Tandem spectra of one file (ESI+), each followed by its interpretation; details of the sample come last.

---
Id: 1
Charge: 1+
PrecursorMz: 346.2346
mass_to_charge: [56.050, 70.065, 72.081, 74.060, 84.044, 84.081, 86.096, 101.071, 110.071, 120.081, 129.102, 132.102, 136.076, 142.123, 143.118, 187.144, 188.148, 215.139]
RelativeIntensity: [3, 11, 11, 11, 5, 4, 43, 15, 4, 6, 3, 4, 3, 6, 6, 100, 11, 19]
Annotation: [M+H]+ of C16H31N3O5; a weak lead is Thr-Leu-Ile, CCC(C)C(NC(=O)C(CC(C)C)NC(=O)C(N)C(C)O)C(=O)O or something close to it. Likely class: Polypeptides. Confidence 0.52. Retention time: 2.1 min.
Fragment ions: 70.065 C4H8N+; 72.081 C4H10N+; 74.060 C3H8NO+; 84.044 C4H6NO+; 86.096 C5H12N+; 101.071 C4H9N2O+; 120.081 C8H10N+; 142.123 C8H16NO+; 143.118 C7H15N2O+; 187.144 C9H19N2O2+; 215.139 C10H19N2O3+
Ranked candidates for C16H31N3O5 [M+H]+: Thr-Ile-Ile, CCC(C)C(NC(=O)C(NC(=O)C(N)C(C)O)C(C)CC)C(=O)O (13%); Thr-Ile-Leu, CCC(C)C(NC(=O)C(N)C(C)O)C(=O)NC(CC(C)C)C(=O)O (7%); Thr-Leu-Ile, CCC(C)C(NC(=O)C(CC(C)C)NC(=O)C(N)C(C)O)C(=O)O (5%); none of these (75%)

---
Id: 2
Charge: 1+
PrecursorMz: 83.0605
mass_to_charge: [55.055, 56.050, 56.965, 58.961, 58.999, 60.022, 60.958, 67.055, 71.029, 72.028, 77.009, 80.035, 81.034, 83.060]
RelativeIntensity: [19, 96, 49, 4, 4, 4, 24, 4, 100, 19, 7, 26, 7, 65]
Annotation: Ion formula C4H7N2+; adduct and structure open. This scan alone may not settle the call. Much of the strong signal is not assigned to this ion. Retention time: 2.1 min.

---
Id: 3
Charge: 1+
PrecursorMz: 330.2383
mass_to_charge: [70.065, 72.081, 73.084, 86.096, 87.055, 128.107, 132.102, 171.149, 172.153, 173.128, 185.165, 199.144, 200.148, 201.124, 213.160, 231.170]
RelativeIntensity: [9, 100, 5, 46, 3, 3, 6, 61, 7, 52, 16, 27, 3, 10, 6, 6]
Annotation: C16H32N3O4+; most likely C16H31N3O4 as [M+H]+. No structure assigned. Confidence 0.95. Retention time: 2.1 min.
Fragment ions: 70.065 C4H8N+; 72.081 C4H10N+; 86.096 C5H12N+; 132.102 C6H14NO2+; 171.149 C9H19N2O+; 173.128 C8H17N2O2+; 185.165 C10H21N2O+; 199.144 C10H19N2O2+; 201.124 C9H17N2O3+; 213.160 C11H21N2O2+; 231.170 C11H23N2O3+
Ranked candidates for C16H31N3O4 [M+H]+: Val-Val-Leu, CC(C)CC(NC(=O)C(NC(=O)C(N)C(C)C)C(C)C)C(=O)O (29%); Val-Val-Ile, CCC(C)C(NC(=O)C(NC(=O)C(N)C(C)C)C(C)C)C(=O)O (18%); none of these (53%)

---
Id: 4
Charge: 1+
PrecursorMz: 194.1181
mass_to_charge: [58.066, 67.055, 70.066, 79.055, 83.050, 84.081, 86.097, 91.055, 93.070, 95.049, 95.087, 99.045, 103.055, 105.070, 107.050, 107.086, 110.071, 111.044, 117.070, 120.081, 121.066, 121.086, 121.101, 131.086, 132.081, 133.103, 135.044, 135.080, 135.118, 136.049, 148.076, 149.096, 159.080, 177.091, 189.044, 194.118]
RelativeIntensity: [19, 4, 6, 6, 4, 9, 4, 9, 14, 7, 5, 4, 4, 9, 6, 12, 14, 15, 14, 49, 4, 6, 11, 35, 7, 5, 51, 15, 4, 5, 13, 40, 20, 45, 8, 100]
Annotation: C11H16NO2+; most likely C11H15NO2 as [M+H]+. No structure assigned. Confidence 0.82. Retention time: 2.2 min.
Fragment ions: 58.066 C3H8N+; 67.055 C5H7+; 70.066 C4H8N+; 79.055 C6H7+; 83.050 C5H7O+; 84.081 C5H10N+; 86.097 C5H12N+; 91.055 C7H7+; 93.070 C7H9+; 95.049 C6H7O+; 95.087 C7H11+; 99.045 C5H7O2+; 103.055 C8H7+; 105.070 C8H9+; 107.050 C7H7O+; 107.086 C8H11+; 111.044 C6H7O2+; 117.070 C9H9+; 120.081 C8H10N+; 121.101 C9H13+; 131.086 C10H11+; 132.081 C9H10N+; 135.044 C8H7O2+; 135.080 C9H11O+; 135.118 C10H15+; 148.076 C9H10NO+; 149.096 C10H13O+; 159.080 C11H11O+; 177.091 C11H13O2+; 194.118 precursor

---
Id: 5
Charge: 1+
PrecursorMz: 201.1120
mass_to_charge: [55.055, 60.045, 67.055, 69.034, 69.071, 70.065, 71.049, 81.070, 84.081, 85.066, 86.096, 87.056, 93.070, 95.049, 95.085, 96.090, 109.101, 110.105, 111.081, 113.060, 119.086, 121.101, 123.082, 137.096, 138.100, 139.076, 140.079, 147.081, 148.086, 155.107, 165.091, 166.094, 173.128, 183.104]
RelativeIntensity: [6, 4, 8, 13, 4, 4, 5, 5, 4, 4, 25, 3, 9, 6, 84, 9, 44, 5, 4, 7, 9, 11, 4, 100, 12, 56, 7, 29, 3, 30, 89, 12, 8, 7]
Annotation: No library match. Formula: undetermined. Losses from the precursor: 2 H2O to 165.091, CH2O2 to 155.107, 3 H2O to 147.081, CH2O2 + H2O to 137.096. Low-mass fragments fit 121.101 C9H13+, 109.101 C8H13+, 95.085 C7H11+, 93.070 C7H9+, 67.055 C5H7+, 55.055 C4H7+. Retention time: 2.2 min.

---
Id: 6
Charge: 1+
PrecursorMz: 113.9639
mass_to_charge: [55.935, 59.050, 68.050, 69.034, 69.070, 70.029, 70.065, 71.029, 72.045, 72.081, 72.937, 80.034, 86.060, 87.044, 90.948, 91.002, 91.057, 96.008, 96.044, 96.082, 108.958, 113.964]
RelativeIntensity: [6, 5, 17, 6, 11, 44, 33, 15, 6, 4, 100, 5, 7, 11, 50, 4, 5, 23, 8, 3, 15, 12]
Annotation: Probably not a sample metabolite as such: iron adduct ion, FeC2H4NO+. Confidence 0.97. Retention time: 2.3 min.

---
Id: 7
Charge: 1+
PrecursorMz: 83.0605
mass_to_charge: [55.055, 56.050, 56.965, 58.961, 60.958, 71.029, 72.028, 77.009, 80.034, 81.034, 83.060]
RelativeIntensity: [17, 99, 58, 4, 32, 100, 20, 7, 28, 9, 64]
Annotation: Ion formula C4H7N2+; adduct and structure open. This scan alone may not settle the call. Much of the strong signal is not assigned to this ion. Retention time: 2.3 min.

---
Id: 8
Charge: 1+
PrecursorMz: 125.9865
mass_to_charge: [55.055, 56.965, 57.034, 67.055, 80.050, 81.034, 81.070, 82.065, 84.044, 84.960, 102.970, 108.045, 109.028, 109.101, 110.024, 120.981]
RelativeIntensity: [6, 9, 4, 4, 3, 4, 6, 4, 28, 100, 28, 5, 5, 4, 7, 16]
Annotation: Probably not a sample metabolite as such: calcium adduct ion, CaC3H4NO2+. Confidence 0.65. Retention time: 2.4 min.

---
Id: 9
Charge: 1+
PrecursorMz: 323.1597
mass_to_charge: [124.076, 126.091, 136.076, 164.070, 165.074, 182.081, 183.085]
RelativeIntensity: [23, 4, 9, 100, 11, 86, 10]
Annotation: Tentative composition C16H23N2O5+. Confidence 0.51. Retention time: 2.4 min.
Fragment ions: 124.076 C7H10NO+; 136.076 C8H10NO+; 164.070 C9H10NO2+; 182.081 C9H12NO3+

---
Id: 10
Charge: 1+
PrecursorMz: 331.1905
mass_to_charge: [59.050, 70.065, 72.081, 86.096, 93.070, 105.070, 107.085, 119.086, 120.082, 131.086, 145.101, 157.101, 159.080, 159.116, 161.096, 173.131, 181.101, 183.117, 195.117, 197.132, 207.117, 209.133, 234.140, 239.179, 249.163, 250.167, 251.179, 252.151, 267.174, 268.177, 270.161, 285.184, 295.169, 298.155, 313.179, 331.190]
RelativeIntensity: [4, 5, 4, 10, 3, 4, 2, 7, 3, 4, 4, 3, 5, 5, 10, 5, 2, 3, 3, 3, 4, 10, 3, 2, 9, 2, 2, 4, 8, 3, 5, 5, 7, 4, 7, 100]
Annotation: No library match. Formula: undetermined. Losses from the precursor: H2O to 313.179, 2 H2O to 295.169, CH2O2 to 285.184, CH2O2 + H2O to 267.174. Low-mass fragments fit 159.116 C12H15+, 157.101 C12H13+, 145.101 C11H13+, 131.086 C10H11+, 119.086 C9H11+, 107.085 C8H11+, 105.070 C8H9+, 93.070 C7H9+, 86.096 C5H12N+, 72.081 C4H10N+, 70.065 C4H8N+, 59.050 C3H7O+. Possible markers: 86.096 (leucine or isoleucine immonium), 70.065 (proline immonium). Retention time: 2.4 min.

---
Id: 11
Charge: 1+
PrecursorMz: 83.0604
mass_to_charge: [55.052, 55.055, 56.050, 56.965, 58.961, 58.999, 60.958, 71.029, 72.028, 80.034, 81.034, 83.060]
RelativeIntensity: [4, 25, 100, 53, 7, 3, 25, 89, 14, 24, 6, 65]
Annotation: Ion formula C4H7N2+; adduct and structure open. This scan alone may not settle the call. Much of the strong signal is not assigned to this ion. Retention time: 2.5 min.

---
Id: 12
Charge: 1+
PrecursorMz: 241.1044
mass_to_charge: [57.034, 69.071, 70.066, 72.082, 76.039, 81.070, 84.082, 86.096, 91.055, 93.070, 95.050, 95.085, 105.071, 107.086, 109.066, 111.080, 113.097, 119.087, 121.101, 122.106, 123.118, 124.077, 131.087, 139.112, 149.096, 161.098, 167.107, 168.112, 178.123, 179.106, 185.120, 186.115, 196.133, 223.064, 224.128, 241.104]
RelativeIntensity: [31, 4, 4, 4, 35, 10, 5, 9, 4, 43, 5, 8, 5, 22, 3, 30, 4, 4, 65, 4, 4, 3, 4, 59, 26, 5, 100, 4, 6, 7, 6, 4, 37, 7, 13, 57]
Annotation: C10H18NaO5+; most likely C10H18O5 as [M+Na]+. No structure assigned. Confidence 0.74. Retention time: 2.5 min.
Fragment ions: 57.034 C3H5O+; 81.070 C6H9+; 93.070 C7H9+; 95.050 C6H7O+; 95.085 C7H11+; 107.086 C8H11+; 111.080 C7H11O+; 121.101 C9H13+; 139.112 C9H15O+; 149.096 C10H13O+; 167.107 C10H15O2+; 241.104 precursor

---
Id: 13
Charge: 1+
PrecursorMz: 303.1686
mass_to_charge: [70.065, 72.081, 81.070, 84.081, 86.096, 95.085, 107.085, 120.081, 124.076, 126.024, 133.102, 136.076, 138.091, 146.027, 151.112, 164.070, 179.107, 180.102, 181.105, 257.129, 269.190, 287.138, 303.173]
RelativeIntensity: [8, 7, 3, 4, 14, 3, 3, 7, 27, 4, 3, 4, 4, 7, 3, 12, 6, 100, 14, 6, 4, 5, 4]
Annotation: Tentative composition C17H23N2O3+. Confidence 0.53. Retention time: 2.5 min.
Fragment ions: 70.065 C4H8N+; 72.081 C4H10N+; 84.081 C5H10N+; 86.096 C5H12N+; 120.081 C8H10N+; 124.076 C7H10NO+; 138.091 C8H12NO+; 164.070 C9H10NO2+; 179.107 C11H15O2+; 180.102 C10H14NO2+; 257.129 C15H17N2O2+; 287.138 C16H19N2O3+; 303.173 precursor

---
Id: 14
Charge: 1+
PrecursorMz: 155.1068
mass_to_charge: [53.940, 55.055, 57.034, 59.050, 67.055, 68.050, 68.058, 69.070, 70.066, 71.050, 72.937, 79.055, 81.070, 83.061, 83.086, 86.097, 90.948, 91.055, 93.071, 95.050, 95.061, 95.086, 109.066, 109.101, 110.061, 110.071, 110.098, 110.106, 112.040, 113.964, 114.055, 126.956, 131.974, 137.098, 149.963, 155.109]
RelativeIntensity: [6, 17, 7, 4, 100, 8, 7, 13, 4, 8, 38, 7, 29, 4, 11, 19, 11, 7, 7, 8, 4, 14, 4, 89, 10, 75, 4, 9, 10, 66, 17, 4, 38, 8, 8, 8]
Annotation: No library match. Formula: undetermined. Losses from the precursor: CH2O2 to 109.101, C2H4O2 to 95.086. Low-mass fragments fit 110.061 C6H8NO+, 109.101 C8H13+, 95.086 C7H11+, 95.050 C6H7O+, 93.071 C7H9+, 86.097 C5H12N+, 83.086 C6H11+, 81.070 C6H9+, 79.055 C6H7+, 71.050 C4H7O+, 69.070 C5H9+, 67.055 C5H7+, 57.034 C3H5O+, 55.055 C4H7+. Possible markers: 86.097 (leucine or isoleucine immonium). Retention time: 2.5 min.

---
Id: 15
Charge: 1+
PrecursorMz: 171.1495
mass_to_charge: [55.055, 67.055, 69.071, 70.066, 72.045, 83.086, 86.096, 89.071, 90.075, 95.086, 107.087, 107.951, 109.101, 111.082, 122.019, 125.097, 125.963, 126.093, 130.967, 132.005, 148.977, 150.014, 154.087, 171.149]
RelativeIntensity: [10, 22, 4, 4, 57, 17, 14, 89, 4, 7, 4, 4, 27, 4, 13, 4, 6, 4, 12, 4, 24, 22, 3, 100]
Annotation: Tentatively 3-Cyclohexyl-1,1-dimethylurea, CN(C)C(=O)NC1CCCCC1 (C9H18N2O, [M+H]+). Confidence 0.61. Retention time: 2.6 min.
Fragment ions: 55.055 C4H7+; 67.055 C5H7+; 69.071 C5H9+; 70.066 C4H8N+; 72.045 C3H6NO+; 83.086 C6H11+; 86.096 C5H12N+; 89.071 C3H9N2O+; 95.086 C7H11+; 107.087 C8H11+; 109.101 C8H13+; 111.082 C7H11O+; 171.149 precursor
Ranked candidates for C9H18N2O [M+H]+: 3-Cyclohexyl-1,1-dimethylurea, CN(C)C(=O)NC1CCCCC1 (61%); none of these (39%)

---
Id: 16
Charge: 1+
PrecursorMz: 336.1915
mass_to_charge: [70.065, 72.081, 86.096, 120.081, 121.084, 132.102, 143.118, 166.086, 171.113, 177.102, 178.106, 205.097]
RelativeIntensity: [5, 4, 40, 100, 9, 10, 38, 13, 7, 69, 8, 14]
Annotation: [M+H]+ of C17H25N3O4; a weak lead is Gly-Leu-Phe, CC(C)CC(NC(=O)CN)C(=O)NC(Cc1ccccc1)C(=O)O or something close to it. Likely class: Carboxylic acids and derivatives. Confidence 0.52. Retention time: 2.6 min.
Fragment ions: 70.065 C4H8N+; 86.096 C5H12N+; 120.081 C8H10N+; 132.102 C6H14NO2+; 143.118 C7H15N2O+; 166.086 C9H12NO2+; 171.113 C8H15N2O2+; 177.102 C10H13N2O+; 205.097 C11H13N2O2+
Ranked candidates for C17H25N3O4 [M+H]+: Gly-Leu-Phe, CC(C)CC(NC(=O)CN)C(=O)NC(Cc1ccccc1)C(=O)O (29%); Gly-Phe-Leu, CC(C)CC(NC(=O)C(Cc1ccccc1)NC(=O)CN)C(=O)O (5%); Gly-Phe-Ile, CCC(C)C(NC(=O)C(Cc1ccccc1)NC(=O)CN)C(=O)O (5%); Gly-Ile-Phe, CCC(C)C(NC(=O)CN)C(=O)NC(Cc1ccccc1)C(=O)O (5%); none of these (56%)

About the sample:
Species: Mus musculus
Acquired on: Q-Exactive
Preparation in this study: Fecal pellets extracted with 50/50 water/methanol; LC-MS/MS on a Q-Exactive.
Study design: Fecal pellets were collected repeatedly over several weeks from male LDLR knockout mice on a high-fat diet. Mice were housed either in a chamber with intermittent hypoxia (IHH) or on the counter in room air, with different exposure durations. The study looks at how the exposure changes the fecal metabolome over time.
Cage: 4
Material: feces
Dose: 8 weeks
Time: collection 13
Setting: On counter
Medium: high-fat diet
Treatment: room air control
Latitude and longitude as deposited: 32.84 N, 117.26 W
Genotype: LDLR knockout
Extract: 50/50 water/methanol
Title: Mouse Fecal Metabolites
MassIVE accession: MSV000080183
